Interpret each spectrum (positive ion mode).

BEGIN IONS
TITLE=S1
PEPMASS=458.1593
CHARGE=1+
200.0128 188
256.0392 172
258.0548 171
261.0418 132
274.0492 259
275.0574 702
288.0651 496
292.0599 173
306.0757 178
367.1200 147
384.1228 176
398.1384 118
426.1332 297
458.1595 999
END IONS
Precursor loses CH4O to 426.1332, C2H4O2 to 398.1384. No confident formula. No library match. Elutes at 6.3 min.

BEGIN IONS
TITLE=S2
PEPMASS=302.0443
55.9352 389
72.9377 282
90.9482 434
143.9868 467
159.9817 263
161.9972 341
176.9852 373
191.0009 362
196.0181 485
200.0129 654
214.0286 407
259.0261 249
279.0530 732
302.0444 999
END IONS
Reads as iron adduct ion (FeC11H18O6+). Estimated probability 0.86. Elutes at 6.3 min.

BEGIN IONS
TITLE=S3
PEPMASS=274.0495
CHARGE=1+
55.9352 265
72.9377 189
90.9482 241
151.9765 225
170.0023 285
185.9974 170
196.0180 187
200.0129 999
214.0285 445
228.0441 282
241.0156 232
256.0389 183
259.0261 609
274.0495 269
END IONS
Reads as iron adduct ion (FeC10H18O5+). Estimated probability 0.94. Elutes at 6.3 min.

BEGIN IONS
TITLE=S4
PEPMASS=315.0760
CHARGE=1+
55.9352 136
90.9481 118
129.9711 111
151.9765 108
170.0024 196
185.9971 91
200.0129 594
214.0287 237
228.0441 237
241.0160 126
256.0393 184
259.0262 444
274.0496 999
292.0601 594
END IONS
Reads as iron adduct ion (FeC12H21NO5+). Estimated probability 0.88. Elutes at 6.3 min.

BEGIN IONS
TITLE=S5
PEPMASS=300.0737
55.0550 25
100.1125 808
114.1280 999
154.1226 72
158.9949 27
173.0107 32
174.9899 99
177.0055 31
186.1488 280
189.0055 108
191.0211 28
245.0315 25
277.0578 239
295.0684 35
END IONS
Low-mass fragments fit 114.1280 C7H16N+, 100.1125 C6H14N+. No confident formula. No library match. Elutes at 6.3 min.

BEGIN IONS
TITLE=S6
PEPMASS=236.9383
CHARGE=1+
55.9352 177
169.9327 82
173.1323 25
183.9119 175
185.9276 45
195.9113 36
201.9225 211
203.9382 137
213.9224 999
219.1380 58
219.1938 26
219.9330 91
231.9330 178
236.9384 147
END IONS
Likely inorganic or metal-containing ion. Estimated probability 0.80. Elutes at 6.4 min.

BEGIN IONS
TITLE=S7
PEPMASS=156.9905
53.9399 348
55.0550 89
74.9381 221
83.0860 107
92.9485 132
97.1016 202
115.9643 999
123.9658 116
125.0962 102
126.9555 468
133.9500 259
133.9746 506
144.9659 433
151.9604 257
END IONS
Likely inorganic or metal-containing ion. Estimated probability 0.80. Elutes at 6.4 min.

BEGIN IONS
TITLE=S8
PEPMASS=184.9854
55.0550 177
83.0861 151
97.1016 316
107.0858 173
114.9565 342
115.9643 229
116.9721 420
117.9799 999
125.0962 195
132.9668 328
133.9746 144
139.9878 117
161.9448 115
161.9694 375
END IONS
Likely inorganic or metal-containing ion. Estimated probability 0.80. Elutes at 6.4 min.

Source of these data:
Source given for the study: environmental samples
Sample: method: laboratory 9; material: algae extract; extract: PPL solid-phase extraction
Title: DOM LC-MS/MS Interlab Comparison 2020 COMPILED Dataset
